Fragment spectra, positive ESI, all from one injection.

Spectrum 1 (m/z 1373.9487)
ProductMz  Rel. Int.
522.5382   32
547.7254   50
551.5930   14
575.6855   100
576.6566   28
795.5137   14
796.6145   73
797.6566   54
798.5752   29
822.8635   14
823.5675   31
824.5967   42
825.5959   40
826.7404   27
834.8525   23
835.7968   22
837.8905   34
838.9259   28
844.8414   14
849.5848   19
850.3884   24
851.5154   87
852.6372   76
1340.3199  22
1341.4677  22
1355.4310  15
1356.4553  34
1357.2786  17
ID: Best ion formula, uncertain: C75H139O17P2+. This ion alone may not settle the call. Some main peaks are unassigned, so the spectrum may be mixed. tR 1468 s.

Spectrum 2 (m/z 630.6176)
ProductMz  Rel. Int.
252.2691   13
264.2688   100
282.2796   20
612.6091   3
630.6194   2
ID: Tentatively the lipid Cer 42:2;O2 (C42H81NO3, [M+H-H2O]+). tR 1473 s.
Peaks: 252.2691 C17H34N+ | 264.2688 C18H34N+ | 282.2796 C18H36NO+ | 630.6194 precursor

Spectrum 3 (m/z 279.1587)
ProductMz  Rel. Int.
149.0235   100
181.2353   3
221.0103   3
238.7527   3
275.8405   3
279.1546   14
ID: Likely formula C16H22O4 ([M+H]+, ion C16H23O4+). tR 1476 s.
Structure candidates for C16H22O4 [M+H]+, most likely first: 27% Dibutyl phthalate, CCCCOC(=O)c1ccccc1C(=O)OCCCC | 7% Diisobutyl phthalate, CC(C)COC(=O)c1ccccc1C(=O)OCC(C)C | 6% Octyl hydrogen phthalate, CCCCCCCCOC(=O)c1ccccc1C(=O)O | 60% none of these
Peaks: 149.0235 C8H5O3+

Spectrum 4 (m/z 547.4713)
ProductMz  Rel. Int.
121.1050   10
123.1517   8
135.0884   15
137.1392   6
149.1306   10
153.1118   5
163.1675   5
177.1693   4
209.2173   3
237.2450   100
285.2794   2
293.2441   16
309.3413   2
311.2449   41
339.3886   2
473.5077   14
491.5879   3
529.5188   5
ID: Best ion formula, uncertain: C35H63O4+. Some main peaks are unassigned, so the spectrum may be mixed. tR 1479 s.

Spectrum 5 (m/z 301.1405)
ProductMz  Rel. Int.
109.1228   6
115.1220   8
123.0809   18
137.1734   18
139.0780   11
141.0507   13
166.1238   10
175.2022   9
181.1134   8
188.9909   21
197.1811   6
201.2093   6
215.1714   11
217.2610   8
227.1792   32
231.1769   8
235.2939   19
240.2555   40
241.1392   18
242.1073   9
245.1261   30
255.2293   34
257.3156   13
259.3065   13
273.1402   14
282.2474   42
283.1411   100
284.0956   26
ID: Ion formula C16H22NaO4+; adduct and structure open. This ion alone may not settle the call. Some main peaks are unassigned, so the spectrum may be mixed. tR 1482 s.

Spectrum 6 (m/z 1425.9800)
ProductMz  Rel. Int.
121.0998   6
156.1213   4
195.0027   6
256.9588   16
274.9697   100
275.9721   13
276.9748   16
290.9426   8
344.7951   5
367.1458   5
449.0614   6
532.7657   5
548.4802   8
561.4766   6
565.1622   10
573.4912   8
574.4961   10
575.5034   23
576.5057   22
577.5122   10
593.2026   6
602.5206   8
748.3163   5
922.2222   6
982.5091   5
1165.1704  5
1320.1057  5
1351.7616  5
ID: Tentatively the lipid CL 68:3 (C77H144O17P2, [M+Na]+). This scan alone may not settle the call. tR 1482 s.
Peaks: 195.0027 C3H9NaO6P+ | 256.9588 C3H8NaO8P2+ | 274.9697 C3H10NaO9P2+ | 290.9426 C6H6NaO8P2+

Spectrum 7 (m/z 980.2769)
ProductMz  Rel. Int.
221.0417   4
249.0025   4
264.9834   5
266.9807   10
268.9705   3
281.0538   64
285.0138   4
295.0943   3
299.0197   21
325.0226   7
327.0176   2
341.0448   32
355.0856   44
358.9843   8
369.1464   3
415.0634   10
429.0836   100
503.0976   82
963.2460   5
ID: Reads as siloxane background ion. This scan alone may not settle the call. tR 1484 s.

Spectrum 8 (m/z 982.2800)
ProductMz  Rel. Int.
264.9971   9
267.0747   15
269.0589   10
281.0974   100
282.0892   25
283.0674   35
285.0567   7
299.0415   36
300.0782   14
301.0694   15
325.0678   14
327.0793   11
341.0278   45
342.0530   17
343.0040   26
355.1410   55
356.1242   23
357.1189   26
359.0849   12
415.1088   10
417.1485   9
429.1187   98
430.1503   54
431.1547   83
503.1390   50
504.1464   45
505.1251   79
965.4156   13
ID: Best ion formula, uncertain: C43H52NO25+. This scan alone may not settle the call. tR 1484 s.
Peaks: 267.0747 C12H13NO6+• | 281.0974 C21H13O+ | 282.0892 C17H14O4+• | 300.0782 C20H12O3+• | 355.1410 C20H21NO5+• | 357.1189 C16H21O9+ | 415.1088 C14H23O14+ | 417.1485 C29H21O3+ | 429.1187 C22H21O9+ | 430.1503 C22H24NO8+ | 431.1547 C19H27O11+ | 503.1390 C21H27O14+ | 504.1464 C31H22NO6+ | 505.1251 C13H29O20+

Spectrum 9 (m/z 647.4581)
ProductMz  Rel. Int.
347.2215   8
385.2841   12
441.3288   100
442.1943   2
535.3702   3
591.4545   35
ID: Tentatively Irgafos 168, CC(C)(C)c1ccc(OP(Oc2ccc(C(C)(C)C)cc2C(C)(C)C)Oc2ccc(C(C)(C)C)cc2C(C)(C)C)c(C(C)(C)C)c1 (C42H63O3P, [M+H]+). This scan alone may not settle the call. tR 1485 s.
Structure candidates for C42H63O3P [M+H]+, most likely first: 53% Irgafos 168, CC(C)(C)c1ccc(OP(Oc2ccc(C(C)(C)C)cc2C(C)(C)C)Oc2ccc(C(C)(C)C)cc2C(C)(C)C)c(C(C)(C)C)c1 | 3% tris(3,5-ditert-butylphenyl) phosphite, CC(C)(C)c1cc(OP(Oc2cc(C(C)(C)C)cc(C(C)(C)C)c2)Oc2cc(C(C)(C)C)cc(C(C)(C)C)c2)cc(C(C)(C)C)c1 | 44% none of these

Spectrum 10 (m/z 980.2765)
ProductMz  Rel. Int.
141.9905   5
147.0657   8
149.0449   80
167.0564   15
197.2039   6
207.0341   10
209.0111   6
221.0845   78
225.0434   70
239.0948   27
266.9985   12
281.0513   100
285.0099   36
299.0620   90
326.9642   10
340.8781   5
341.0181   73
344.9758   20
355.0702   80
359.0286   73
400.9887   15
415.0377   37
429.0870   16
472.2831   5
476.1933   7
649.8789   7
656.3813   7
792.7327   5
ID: By mass alone: 167.0564 C6H7N4O2+, 149.0449 C5H9O5+. tR 1494 s.

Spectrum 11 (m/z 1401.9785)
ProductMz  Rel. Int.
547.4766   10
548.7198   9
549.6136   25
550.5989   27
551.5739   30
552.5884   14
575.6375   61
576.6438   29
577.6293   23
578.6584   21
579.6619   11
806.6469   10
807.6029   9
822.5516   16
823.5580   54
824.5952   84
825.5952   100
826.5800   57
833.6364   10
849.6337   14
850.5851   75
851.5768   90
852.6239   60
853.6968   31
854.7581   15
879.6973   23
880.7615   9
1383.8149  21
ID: Best ion formula, uncertain: C77H143O17P2+. This ion alone may not settle the call. Some main peaks are unassigned, so the spectrum may be mixed. tR 1495 s.

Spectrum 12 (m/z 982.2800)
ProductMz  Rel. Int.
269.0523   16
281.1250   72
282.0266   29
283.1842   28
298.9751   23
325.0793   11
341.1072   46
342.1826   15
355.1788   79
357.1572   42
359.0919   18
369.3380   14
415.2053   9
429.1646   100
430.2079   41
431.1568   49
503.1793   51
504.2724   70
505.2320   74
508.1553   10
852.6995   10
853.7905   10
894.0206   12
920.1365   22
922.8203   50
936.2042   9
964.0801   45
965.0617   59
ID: Best ion formula, uncertain: C43H52NO25+. tR 1496 s.
Peaks: 269.0523 C11H11NO7+• | 281.1250 C14H19NO5+• | 298.9751 C6H5NO13+• | 325.0793 C14H15NO8+• | 341.1072 C12H21O11+ | 342.1826 C21H26O4+• | 355.1788 C21H25NO4+• | 357.1572 C20H23NO5+• | 359.0919 C22H15O5+ | 415.2053 C31H27O+ | 429.1646 C34H21+ | 430.2079 C20H32NO9+ | 431.1568 C22H25NO8+• | 503.1793 C40H23+ | 504.2724 C28H40O8+• | 505.2320 C26H35NO9+• | 508.1553 C34H22NO4+

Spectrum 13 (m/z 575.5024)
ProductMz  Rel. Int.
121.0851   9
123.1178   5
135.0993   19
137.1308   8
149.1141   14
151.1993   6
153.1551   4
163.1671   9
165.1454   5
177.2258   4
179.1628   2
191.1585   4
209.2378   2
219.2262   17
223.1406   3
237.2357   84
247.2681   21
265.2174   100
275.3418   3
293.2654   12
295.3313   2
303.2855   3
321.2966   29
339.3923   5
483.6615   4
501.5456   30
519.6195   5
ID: Best ion formula, uncertain: C37H67O4+. Some main peaks are unassigned, so the spectrum may be mixed. tR 1497 s.

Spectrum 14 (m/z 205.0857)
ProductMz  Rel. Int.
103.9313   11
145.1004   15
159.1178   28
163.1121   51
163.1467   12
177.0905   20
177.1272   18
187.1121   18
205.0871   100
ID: Best ion formula, uncertain: C12H13O3+. This spectrum alone may not be enough to confirm it. tR 1500 s.

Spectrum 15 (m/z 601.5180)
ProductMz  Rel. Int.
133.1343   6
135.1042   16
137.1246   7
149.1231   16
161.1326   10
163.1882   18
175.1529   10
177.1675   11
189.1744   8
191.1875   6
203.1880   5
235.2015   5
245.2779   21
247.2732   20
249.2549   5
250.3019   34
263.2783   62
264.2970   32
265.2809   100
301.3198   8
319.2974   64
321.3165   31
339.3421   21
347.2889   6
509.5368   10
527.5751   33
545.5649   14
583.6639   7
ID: Best ion formula, uncertain: C39H69O4+. Some main peaks are unassigned, so the spectrum may be mixed. tR 1503 s.

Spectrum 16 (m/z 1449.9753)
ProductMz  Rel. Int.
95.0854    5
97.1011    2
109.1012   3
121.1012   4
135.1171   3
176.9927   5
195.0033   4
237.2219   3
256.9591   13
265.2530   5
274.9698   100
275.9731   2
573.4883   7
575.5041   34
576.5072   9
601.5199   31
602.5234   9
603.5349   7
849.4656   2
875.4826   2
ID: Best ion formula, uncertain: C79H144NaO17P2+. tR 1505 s.
Peaks: 95.0854 C7H11+ | 176.9927 C3H7NaO5P+ | 256.9591 C3H8NaO8P2+ | 265.2530 C18H33O+ | 274.9698 C3H10NaO9P2+

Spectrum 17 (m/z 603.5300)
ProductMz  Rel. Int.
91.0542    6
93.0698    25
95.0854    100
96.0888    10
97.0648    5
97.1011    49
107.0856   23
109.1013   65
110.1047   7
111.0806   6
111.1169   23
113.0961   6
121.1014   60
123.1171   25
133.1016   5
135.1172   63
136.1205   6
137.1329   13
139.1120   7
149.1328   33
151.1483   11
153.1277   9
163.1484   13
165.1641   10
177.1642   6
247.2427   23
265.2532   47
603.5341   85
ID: By mass alone: 165.1641 C12H21+, 163.1484 C12H19+, 153.1277 C10H17O+, 151.1483 C11H19+, 149.1328 C11H17+, 139.1120 C9H15O+, 137.1329 C10H17+, 135.1172 C10H15+, 133.1016 C10H13+, 123.1171 C9H15+, 121.1014 C9H13+, 113.0961 C7H13O+, 111.1169 C8H15+, 111.0806 C7H11O+, 109.1013 C8H13+, 107.0856 C8H11+, 97.1011 C7H13+, 97.0648 C6H9O+, 95.0854 C7H11+, 93.0698 C7H9+, 91.0542 C7H7+. tR 1506 s.

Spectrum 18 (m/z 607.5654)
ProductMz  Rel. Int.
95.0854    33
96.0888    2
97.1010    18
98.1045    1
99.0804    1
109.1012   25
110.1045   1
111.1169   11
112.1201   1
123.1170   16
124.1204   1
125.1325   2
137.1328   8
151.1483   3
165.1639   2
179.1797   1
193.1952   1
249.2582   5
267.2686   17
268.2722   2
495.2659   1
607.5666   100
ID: Ion formula C39H75O4+; adduct and structure open. Likely class: Glycerolipids. tR 1508 s.
Peaks: 95.0854 C7H11+ | 97.1010 C7H13+ | 109.1012 C8H13+ | 111.1169 C8H15+ | 123.1170 C9H15+ | 125.1325 C9H17+ | 137.1328 C10H17+ | 151.1483 C11H19+ | 165.1639 C12H21+ | 249.2582 C18H33+ | 267.2686 C18H35O+ | 607.5666 precursor

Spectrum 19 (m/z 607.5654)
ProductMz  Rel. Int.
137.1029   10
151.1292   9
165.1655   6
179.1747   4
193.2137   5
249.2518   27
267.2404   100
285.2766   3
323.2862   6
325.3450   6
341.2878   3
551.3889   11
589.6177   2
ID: Ion formula C39H75O4+; adduct and structure open. This scan alone may not settle the call. tR 1508 s.

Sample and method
Sample origin: Homo sapiens
Mass spectrometer: LTQ Orbitrap Velos
Preparation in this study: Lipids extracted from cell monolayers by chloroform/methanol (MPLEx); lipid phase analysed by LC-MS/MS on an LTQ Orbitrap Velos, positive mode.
Time: 72 h
Material: hepatocarcinoma cell line cells
Extract: chloroform/methanol lipid phase (MPLEx)
Method: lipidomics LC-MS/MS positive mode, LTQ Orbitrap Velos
Treatment: Ebola virus infection
Project: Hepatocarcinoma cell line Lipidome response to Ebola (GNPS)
Keywords: omics, lipidomics, Ebola
